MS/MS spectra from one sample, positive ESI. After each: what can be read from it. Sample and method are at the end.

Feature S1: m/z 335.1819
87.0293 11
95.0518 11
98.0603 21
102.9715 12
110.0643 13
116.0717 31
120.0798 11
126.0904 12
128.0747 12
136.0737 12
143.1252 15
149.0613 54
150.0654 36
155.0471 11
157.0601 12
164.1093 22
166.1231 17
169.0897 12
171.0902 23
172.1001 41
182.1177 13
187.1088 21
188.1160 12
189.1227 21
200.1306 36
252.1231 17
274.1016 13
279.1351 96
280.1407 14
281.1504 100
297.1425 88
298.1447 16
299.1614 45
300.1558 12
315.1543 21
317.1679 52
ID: Mass differences fit 2 H2O to 299.1614, 3 H2O to 281.1504, C6H10O4 to 189.1227. Fragments with one fitting formula: 116.0717 C5H10NO2+. Retention 1.0 min.

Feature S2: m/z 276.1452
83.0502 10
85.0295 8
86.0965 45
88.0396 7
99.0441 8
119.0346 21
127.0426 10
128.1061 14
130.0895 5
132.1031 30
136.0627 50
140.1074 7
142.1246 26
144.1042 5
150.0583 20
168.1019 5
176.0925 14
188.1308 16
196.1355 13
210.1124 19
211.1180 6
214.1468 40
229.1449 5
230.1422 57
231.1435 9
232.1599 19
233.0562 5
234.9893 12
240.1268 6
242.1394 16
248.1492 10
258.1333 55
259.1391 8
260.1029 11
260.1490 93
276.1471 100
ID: Composition C12H22NO6+; not identified further. This scan alone may not settle the call. Retention 1.0 min.

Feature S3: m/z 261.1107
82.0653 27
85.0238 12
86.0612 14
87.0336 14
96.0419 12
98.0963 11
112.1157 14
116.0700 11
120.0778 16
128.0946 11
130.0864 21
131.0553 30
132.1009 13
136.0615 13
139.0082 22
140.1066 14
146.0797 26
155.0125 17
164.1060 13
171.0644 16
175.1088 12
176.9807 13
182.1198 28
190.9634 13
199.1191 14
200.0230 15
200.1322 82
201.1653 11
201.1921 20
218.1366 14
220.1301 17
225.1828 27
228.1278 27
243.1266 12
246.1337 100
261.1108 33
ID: Best ion formula, uncertain: C13H18NaO4+. This ion alone may not settle the call. Some main peaks are unassigned, so the spectrum may be mixed. Retention 1.0 min.

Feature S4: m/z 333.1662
84.0831 2
95.0476 2
98.0624 4
100.0775 4
105.0328 20
107.0852 4 C8H11+
116.0711 3
136.0758 6 C8H10NO+ (C6H15NO6 lost)
145.0764 2
149.0598 100 C9H9O2+ (C5H16N2O5 lost)
150.0624 6
154.0853 3
157.1329 4
166.0869 7 C9H12NO2+ (C5H13NO5 lost)
166.1288 3
172.0968 22 C8H14NO3+ (C6H11NO4 lost)
187.1053 3
200.1312 3
221.0046 3
253.1575 6
262.0145 3
279.1337 13 C14H19N2O4+ (3 H2O lost)
280.1428 4
281.1492 15
282.1562 3
297.1008 3
297.1460 21 C14H21N2O5+ (2 H2O lost)
298.1468 3
299.1578 4
315.0224 3
315.1192 3
315.1543 7
316.1692 4
317.1690 5
323.1835 3
333.1617 3
ID: Best ion formula, uncertain: C14H25N2O7+. This ion alone may not settle the call. Retention 1.0 min.

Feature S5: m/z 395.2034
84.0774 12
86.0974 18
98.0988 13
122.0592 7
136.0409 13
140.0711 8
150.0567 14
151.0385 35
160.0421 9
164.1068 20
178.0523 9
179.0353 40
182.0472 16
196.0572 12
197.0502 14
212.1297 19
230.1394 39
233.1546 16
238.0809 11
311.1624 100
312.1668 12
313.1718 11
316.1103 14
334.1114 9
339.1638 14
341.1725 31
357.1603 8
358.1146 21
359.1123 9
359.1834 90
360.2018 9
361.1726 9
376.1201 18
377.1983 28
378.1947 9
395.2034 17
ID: Mass differences fit 2 H2O to 359.1834, 3 H2O to 341.1725. Fragments with one fitting formula: 86.0974 C5H12N+. Often a marker: 86.0974 (leucine or isoleucine immonium); isomers are possible. Retention 1.1 min.

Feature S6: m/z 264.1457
87.0300 7
94.0679 7
98.0969 14 C6H12N+ (C5H10O6 lost)
109.1008 5 C8H13+ (C3H9NO6 lost)
110.0718 5
112.9936 5
116.0709 6 C5H10NO2+ (C6H12O4 lost)
120.0801 19
121.0647 6 C8H9O+ (C3H13NO5 lost)
126.0546 9 C6H8NO2+ (C5H14O4 lost)
128.1086 17
131.0024 6
131.0613 16
132.0630 5
135.0343 5
144.1070 13
145.0769 7
150.0746 7
167.0620 7
174.9746 5
175.0286 5
182.1170 7
183.0134 8
189.0304 7
190.0753 6
200.1290 64 C10H18NO3+ (CH2O2 + H2O lost)
201.1301 10
213.1091 7
214.1564 5
218.1401 18 C10H20NO4+ (CH2O2 lost)
228.1228 11 C11H18NO4+ (2 H2O lost)
236.9012 6
246.0921 10
246.1340 100 C11H20NO5+ (H2O lost)
247.1367 14
264.1494 5
ID: Best ion formula, uncertain: C11H22NO6+. Likely class: Carboxylic acids and derivatives. Retention 1.1 min.

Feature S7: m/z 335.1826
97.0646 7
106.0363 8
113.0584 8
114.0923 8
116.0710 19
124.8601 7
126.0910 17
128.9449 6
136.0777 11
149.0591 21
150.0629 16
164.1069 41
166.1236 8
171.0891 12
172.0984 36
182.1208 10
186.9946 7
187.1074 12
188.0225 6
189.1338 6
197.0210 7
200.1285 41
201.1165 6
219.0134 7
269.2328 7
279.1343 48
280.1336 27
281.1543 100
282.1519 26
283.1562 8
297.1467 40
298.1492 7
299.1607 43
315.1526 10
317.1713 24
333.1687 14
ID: Mass differences fit H2O to 317.1713, 2 H2O to 299.1607. Fragments with one fitting formula: 172.0984 C8H14NO3+, 166.1236 C10H16NO+, 116.0710 C5H10NO2+, 114.0923 C6H12NO+. Retention 1.0 min.

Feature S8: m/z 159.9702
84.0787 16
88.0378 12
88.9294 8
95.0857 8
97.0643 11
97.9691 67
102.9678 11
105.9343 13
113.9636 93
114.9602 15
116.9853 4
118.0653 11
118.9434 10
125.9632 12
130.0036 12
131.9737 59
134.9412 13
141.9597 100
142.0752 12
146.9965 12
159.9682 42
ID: Reads as inorganic or metal-containing ion. Retention 1.0 min.

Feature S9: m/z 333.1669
84.0455 4
98.0628 5
101.0711 3
105.0328 14
114.0527 3
116.0703 8 C5H10NO2+
120.0819 6 C8H10N+
121.0861 3
126.0903 3
136.0741 3
138.0911 8 C8H12NO+ (C6H13NO6 lost)
149.0601 100 C9H9O2+ (C5H16N2O5 lost)
150.0659 3
166.0844 6
171.0926 4
171.1496 4 C9H19N2O+ (C5H6O6 lost)
172.0976 11 C8H14NO3+ (C6H11NO4 lost)
187.1045 3
219.0172 3
279.1368 26
281.1500 11
297.0536 2
297.1455 29 C14H21N2O5+ (2 H2O lost)
298.1517 7
299.1656 4
315.1603 7
331.0694 2
333.1683 3 C14H25N2O7+ (precursor)
ID: Best ion formula, uncertain: C14H25N2O7+. This ion alone may not settle the call. Retention 1.1 min.

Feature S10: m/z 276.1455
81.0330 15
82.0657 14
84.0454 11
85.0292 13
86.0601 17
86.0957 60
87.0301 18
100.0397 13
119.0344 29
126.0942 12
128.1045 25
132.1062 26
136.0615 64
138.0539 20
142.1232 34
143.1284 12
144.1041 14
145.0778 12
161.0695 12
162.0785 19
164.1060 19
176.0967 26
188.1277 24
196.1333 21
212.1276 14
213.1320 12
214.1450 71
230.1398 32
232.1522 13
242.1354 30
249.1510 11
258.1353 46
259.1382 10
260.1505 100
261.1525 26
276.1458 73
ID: Composition C12H22NO6+; not identified further. This scan alone may not settle the call. Retention 1.1 min.

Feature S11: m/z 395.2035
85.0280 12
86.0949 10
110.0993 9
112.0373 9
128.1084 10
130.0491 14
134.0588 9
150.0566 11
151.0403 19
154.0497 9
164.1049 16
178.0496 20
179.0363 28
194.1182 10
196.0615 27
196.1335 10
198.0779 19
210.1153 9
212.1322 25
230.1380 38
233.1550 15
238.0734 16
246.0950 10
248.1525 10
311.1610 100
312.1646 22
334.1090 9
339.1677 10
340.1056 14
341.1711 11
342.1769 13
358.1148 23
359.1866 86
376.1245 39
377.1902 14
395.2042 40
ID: Mass differences fit 3 H2O to 341.1711. Fragments with one fitting formula: 128.1084 C7H14NO+, 85.0280 C4H5O2+. Retention 1.0 min.

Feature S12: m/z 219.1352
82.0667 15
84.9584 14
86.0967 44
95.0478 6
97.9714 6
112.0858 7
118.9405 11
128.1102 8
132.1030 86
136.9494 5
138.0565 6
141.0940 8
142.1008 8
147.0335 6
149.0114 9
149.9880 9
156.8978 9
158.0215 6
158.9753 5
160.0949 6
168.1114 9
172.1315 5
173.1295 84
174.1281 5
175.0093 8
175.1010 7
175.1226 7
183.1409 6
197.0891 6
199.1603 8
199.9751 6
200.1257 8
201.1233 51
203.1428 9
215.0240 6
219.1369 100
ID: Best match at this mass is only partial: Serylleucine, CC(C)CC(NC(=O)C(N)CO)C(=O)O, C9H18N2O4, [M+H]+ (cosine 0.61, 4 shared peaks). Formula candidates: C9H19N2O4+, score 0.85. Top candidate: [M+H]+ of C9H18N2O4. Assuming C9H19N2O4+: main product ions: 201.1233 C9H17N2O3+, 173.1295 C8H17N2O2+, 138.0565 C7H8NO2+, 132.1030 C6H14NO2+, 86.0967 C5H12N+. Mass differences fit CH2O2 to 173.1295. Retention 1.1 min.

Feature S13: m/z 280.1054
83.0493 1
119.0352 6
136.0625 49 C5H6N5+ (C6H8O4 lost)
137.0465 2 C5H5N4O+ (C6H9NO3 lost)
137.0637 3
145.0749 1
150.0589 1
162.0785 8 C7H8N5+ (C4H6O4 lost)
176.0939 28 C8H10N5+ (C3H4O4 lost)
177.0971 4
190.1109 2
214.1454 3
215.1495 1
218.1055 5 C10H12N5O+ (CH2O3 lost)
234.1012 3
236.1162 8 C10H14N5O2+ (CO2 lost)
242.1416 2
243.1428 2
260.1507 6
261.1524 2
280.1054 100 C11H14N5O4+ (precursor)
ID: Tentatively decoyinine, C=C1OC(CO)(n2cnc3c(N)ncnc32)C(O)C1O or a related isomer (C11H13N5O4, [M+H]+). Retention 1.1 min.
Possible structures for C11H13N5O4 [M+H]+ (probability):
decoyinine, C=C1OC(CO)(n2cnc3c(N)ncnc32)C(O)C1O (0.37)
Nc1ncnc2c1ncn2C1(C(=O)O)CCC(O)C1O (0.03)
other (0.60)

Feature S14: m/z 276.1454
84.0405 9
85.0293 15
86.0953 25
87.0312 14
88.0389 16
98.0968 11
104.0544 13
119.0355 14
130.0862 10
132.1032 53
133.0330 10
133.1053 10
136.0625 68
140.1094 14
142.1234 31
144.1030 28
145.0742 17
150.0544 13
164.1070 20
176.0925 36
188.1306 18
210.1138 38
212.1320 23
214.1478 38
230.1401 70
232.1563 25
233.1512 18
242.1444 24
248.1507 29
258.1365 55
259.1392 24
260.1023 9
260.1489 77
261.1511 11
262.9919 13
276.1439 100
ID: Composition C12H22NO6+; not identified further. This scan alone may not settle the call. Retention 1.0 min.

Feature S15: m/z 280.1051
84.0443 2
86.0965 1
99.0440 1
104.0520 1
119.0357 4 C5H3N4+ (C6H11NO4 lost)
136.0622 48 C5H6N5+ (C6H8O4 lost)
137.0472 2
137.0629 2
145.0759 2
150.0589 1
162.0790 6 C7H8N5+ (C4H6O4 lost)
176.0944 26 C8H10N5+ (C3H4O4 lost)
177.0965 2
196.1369 1
207.0899 1
214.1454 5
215.1486 1
218.1061 5
232.1570 2
233.1566 1
234.1009 4 C10H12N5O2+ (CH2O2 lost)
236.1163 8 C10H14N5O2+ (CO2 lost)
242.1400 3
260.1497 9
261.1564 4
262.0943 1
280.1061 100 C11H14N5O4+ (precursor)
ID: Tentatively decoyinine, C=C1OC(CO)(n2cnc3c(N)ncnc32)C(O)C1O or a related isomer (C11H13N5O4, [M+H]+). Retention 1.1 min.
Possible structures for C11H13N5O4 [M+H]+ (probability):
decoyinine, C=C1OC(CO)(n2cnc3c(N)ncnc32)C(O)C1O (0.37)
Nc1ncnc2c1ncn2C1(C(=O)O)CCC(O)C1O (0.03)
other (0.60)

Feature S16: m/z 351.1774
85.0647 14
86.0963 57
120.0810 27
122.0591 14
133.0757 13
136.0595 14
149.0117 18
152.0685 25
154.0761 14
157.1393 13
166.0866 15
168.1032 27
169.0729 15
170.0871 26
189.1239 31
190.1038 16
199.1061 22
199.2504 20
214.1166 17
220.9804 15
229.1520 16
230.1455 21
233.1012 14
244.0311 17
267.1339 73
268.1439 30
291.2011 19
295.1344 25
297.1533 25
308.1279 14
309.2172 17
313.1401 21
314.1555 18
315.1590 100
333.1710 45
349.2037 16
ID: Best ion formula, uncertain: C14H27N2O8+. This scan alone may not settle the call. Retention 1.1 min.

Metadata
Source: Homo sapiens
Instrument: maXis
Study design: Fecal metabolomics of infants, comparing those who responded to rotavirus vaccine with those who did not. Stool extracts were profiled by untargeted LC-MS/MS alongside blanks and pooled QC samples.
Extract: 90% ethanol
Cesarean delivery: No
Material: stool
Treatment: antibiotic use: Never
Clinical group: rotavirus vaccine non-responder
Title: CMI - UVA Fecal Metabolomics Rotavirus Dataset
